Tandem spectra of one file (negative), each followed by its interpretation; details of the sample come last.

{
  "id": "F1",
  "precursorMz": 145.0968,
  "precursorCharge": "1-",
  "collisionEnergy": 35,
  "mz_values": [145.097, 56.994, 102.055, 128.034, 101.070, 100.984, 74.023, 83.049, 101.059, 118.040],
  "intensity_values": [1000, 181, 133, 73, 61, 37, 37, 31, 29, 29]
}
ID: Ion formula probably C6H13N2O2-. The call may need more than this one scan. Eluted at 20.7 min.

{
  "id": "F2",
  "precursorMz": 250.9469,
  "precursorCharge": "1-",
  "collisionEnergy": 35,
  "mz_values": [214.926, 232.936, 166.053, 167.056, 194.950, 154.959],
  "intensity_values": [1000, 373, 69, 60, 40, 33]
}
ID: Likely inorganic or metal-containing ion. Estimated probability 0.80. Eluted at 20.7 min.

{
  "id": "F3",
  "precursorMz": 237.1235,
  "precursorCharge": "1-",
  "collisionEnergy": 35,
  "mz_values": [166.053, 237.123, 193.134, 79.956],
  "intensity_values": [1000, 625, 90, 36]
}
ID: Ranked ion formulas (unconfirmed): C12H17N2O3- (63% of fragment height). The first would be C12H18N2O3 as [M-H]-. Eluted at 20.9 min.

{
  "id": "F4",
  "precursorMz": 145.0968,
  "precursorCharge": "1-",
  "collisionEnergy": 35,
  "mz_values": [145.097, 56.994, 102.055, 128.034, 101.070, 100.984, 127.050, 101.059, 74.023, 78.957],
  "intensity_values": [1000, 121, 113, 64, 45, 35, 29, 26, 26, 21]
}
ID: Ion formula probably C6H13N2O2-. The call may need more than this one scan. Eluted at 21.0 min.

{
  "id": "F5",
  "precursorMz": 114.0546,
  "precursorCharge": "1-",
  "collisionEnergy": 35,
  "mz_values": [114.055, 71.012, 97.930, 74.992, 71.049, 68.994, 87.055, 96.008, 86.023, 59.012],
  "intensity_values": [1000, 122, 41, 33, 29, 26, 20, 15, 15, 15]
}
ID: Neutral losses: C2H4 to 86.023, HNCO to 71.049. Eluted at 21.1 min.

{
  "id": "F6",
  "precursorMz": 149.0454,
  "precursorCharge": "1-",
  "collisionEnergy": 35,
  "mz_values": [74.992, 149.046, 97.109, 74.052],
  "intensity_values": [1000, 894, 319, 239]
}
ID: Ion formula probably C5H9O5-. The spectrum may be mixed. Eluted at 21.1 min.

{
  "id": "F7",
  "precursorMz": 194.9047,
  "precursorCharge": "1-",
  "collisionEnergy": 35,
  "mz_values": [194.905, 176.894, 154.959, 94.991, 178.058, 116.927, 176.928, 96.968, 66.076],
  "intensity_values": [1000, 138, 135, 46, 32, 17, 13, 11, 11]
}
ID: Likely inorganic or metal-containing ion. Estimated probability 0.80. Eluted at 21.1 min.

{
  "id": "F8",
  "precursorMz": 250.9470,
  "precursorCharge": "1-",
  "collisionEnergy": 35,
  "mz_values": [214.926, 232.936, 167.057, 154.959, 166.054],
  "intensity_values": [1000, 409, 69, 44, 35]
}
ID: Likely inorganic or metal-containing ion. Estimated probability 0.80. Eluted at 21.1 min.

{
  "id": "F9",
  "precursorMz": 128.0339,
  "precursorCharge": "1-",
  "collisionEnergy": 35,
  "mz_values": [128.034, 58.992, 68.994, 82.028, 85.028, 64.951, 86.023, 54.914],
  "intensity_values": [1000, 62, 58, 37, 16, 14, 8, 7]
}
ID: Neutral losses: C2H2O to 86.023, HNCO to 85.028, CH2O2 to 82.028. Eluted at 21.2 min.

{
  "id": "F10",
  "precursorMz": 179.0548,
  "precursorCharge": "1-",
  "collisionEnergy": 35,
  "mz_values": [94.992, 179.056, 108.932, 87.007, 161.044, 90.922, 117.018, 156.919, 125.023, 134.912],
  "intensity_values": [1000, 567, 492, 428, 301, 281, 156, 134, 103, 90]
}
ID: Ion formula probably C6H11O6-. This scan alone may not settle the call. Much of the strong signal is not assigned to this ion. The spectrum may be mixed. Eluted at 21.3 min.

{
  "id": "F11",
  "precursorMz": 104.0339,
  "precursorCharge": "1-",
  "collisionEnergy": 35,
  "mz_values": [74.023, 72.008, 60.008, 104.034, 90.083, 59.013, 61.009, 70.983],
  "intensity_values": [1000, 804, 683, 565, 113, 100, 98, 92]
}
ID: Neutral losses: CH2O to 74.023, CH4O to 72.008, CH3NO to 59.013. Low-mass fragments fit 59.013 C2H3O2-. Eluted at 21.3 min.

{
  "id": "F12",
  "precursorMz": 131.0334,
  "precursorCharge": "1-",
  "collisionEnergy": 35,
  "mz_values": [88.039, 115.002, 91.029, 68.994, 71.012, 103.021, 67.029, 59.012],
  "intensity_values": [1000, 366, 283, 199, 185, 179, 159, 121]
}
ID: Low-mass fragments fit 115.002 C4H3O4-. The spectrum may be mixed. Eluted at 21.4 min.

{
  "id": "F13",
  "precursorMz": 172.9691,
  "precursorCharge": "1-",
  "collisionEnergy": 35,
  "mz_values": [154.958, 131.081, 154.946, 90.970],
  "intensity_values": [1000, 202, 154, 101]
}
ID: Likely inorganic or metal-containing ion. Estimated probability 0.80. Eluted at 21.4 min.

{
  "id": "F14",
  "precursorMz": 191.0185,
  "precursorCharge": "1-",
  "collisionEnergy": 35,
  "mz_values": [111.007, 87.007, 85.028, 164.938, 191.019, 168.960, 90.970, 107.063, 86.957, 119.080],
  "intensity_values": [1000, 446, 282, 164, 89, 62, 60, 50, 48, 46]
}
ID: Ion formula probably C6H7O7-. The call may need more than this one scan. Eluted at 21.7 min.

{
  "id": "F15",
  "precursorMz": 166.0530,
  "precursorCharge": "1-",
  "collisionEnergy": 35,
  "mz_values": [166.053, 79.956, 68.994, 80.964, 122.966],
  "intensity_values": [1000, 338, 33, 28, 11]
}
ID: Likely inorganic or metal-containing ion. This scan alone may not settle the call. Estimated probability 0.78. Eluted at 21.8 min.

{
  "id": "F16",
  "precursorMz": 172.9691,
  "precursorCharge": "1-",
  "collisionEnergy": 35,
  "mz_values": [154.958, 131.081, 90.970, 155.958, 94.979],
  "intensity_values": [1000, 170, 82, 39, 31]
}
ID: Likely inorganic or metal-containing ion. Estimated probability 0.80. Eluted at 21.9 min.

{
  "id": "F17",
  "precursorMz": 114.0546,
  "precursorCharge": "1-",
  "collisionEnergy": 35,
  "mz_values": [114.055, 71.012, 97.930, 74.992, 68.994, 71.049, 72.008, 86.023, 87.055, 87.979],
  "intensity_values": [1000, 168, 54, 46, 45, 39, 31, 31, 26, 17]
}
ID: Neutral losses: C2H4 to 86.023, C3H6 to 72.008, HNCO to 71.049. Low-mass fragments fit 72.008 C2H2NO2-. Eluted at 21.9 min.

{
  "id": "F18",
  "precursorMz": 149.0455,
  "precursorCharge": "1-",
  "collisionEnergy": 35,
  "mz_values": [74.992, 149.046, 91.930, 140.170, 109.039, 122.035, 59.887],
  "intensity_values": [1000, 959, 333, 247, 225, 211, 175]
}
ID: Ion formula probably C5H9O5-. The spectrum may be mixed. Eluted at 21.9 min.

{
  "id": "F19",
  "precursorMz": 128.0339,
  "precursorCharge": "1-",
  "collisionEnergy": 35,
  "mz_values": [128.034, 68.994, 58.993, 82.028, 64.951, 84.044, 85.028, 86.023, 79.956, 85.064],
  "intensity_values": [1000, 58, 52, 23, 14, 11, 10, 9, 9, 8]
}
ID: Neutral losses: C2H2O to 86.023, HNCO to 85.028, CO2 to 84.044, CH2O2 to 82.028. Eluted at 22.0 min.

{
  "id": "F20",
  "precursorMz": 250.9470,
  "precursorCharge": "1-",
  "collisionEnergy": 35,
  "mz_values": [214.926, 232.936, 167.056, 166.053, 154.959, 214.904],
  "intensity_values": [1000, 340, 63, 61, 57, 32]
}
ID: Likely inorganic or metal-containing ion. Estimated probability 0.80. Eluted at 22.0 min.

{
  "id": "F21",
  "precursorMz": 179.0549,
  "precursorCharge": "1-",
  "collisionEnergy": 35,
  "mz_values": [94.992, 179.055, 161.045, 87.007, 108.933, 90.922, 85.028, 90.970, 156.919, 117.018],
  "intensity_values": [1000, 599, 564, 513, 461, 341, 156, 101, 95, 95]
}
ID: Ion formula probably C6H11O6-. This scan alone may not settle the call. Much of the strong signal is not assigned to this ion. The spectrum may be mixed. Eluted at 22.1 min.

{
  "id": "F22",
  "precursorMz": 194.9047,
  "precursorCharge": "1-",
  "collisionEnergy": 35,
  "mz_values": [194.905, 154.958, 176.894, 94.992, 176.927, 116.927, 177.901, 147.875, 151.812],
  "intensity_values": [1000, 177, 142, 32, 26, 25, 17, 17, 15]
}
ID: Likely inorganic or metal-containing ion. Estimated probability 0.80. Eluted at 22.5 min.

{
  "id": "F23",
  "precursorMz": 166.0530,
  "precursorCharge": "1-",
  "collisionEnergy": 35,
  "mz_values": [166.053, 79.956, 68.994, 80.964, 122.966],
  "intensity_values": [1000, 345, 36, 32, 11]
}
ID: Likely inorganic or metal-containing ion. This scan alone may not settle the call. Estimated probability 0.78. Eluted at 22.6 min.

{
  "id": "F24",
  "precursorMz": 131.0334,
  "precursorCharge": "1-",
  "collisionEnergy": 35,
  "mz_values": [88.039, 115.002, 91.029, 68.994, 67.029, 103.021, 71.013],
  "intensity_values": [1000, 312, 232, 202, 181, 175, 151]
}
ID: Low-mass fragments fit 71.013 C3H3O2-, 67.029 C3H3N2-. The spectrum may be mixed. Eluted at 22.6 min.

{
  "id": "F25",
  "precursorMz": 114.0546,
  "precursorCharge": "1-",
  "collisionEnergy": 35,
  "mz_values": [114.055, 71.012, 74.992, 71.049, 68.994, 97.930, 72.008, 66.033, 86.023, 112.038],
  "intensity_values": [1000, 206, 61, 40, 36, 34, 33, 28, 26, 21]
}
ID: Neutral losses: C2H4 to 86.023, C3H6 to 72.008, HNCO to 71.049. Eluted at 22.7 min.

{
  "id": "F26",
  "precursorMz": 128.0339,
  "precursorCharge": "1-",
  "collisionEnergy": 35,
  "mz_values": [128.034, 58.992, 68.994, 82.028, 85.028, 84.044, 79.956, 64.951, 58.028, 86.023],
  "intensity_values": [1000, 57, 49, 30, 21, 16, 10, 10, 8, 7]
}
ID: Neutral losses: C2H2O to 86.023, HNCO to 85.028, CO2 to 84.044, CH2O2 to 82.028. Eluted at 22.8 min.

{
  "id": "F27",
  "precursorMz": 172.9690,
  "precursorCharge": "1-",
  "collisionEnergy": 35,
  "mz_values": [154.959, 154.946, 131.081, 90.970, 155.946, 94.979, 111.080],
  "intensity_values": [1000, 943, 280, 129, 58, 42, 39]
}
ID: Likely inorganic or metal-containing ion. Estimated probability 0.80. The spectrum may be mixed. Eluted at 22.8 min.

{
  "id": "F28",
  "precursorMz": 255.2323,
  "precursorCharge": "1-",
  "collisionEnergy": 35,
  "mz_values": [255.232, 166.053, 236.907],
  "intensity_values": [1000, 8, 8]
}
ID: Likely formula C16H32O2 ([M-H]-, ion C16H31O2-). Eluted at 22.9 min.

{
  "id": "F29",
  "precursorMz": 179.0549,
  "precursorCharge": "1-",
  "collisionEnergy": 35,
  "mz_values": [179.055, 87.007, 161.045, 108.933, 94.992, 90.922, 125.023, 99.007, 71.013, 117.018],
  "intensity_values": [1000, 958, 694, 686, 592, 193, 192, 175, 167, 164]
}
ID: Likely formula C6H12O6 ([M-H]-, ion C6H11O6-). Much of the strong signal is not assigned to this ion. Eluted at 22.9 min.

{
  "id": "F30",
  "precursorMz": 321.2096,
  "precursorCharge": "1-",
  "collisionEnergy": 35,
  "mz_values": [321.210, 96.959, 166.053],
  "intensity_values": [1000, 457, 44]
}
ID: Ion formula probably C16H33O4S-. Eluted at 22.9 min.

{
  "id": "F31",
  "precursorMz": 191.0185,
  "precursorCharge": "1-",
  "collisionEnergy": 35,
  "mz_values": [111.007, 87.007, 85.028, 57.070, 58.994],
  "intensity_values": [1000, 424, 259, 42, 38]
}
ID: [M-H]- of C6H8O7, probably Citric acid, O=C(O)CC(O)(CC(=O)O)C(=O)O. Class: Carboxylic acids and derivatives. This scan alone may not settle the call. Estimated probability 0.86. Eluted at 23.0 min.
Peak formulas, by exact mass: 111.007 C5H3O3- (loss of CH4O4)
Ranked candidates for C6H8O7 [M-H]-: Citric acid, O=C(O)CC(O)(CC(=O)O)C(=O)O: 0.86 | none of these: 0.14

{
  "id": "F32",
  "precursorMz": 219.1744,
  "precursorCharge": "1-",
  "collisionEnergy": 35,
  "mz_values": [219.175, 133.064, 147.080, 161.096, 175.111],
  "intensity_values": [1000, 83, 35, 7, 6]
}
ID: Ion formula probably C15H23O-. Eluted at 23.0 min.

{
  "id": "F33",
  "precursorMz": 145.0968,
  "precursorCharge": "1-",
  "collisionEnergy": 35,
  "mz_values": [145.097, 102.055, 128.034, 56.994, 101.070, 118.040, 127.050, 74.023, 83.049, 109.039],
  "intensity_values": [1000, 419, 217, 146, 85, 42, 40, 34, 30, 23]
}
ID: Ion formula probably C6H13N2O2-. The call may need more than this one scan. Eluted at 23.0 min.

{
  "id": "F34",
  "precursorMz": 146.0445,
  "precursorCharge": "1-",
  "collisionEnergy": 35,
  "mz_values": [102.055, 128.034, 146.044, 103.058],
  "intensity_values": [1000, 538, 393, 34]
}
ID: Neutral losses: H2O to 128.034, CO2 to 102.055. Eluted at 23.1 min.

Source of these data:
Species: Saccharomyces cerevisiae
Mass spectrometer: Thermo Q Exactive Orbitrap
Preparation in this study: Cells washed with ammonium acetate, extracted in 80% methanol at -80C, dried and reconstituted in 50% acetonitrile; HILIC (ZIC-pHILIC, pH 9.7) on Vanquish UHPLC with Q Exactive, polarity switching, full scan 70-1000.
Genotype: wild type
Medium: yeast Synthetic Complete Medium
Extract: 80% methanol
Material: yeast cells
Study: A pathogenic role for histone H3 copper reductase activity in a yeast model of Friedreich’s Ataxia
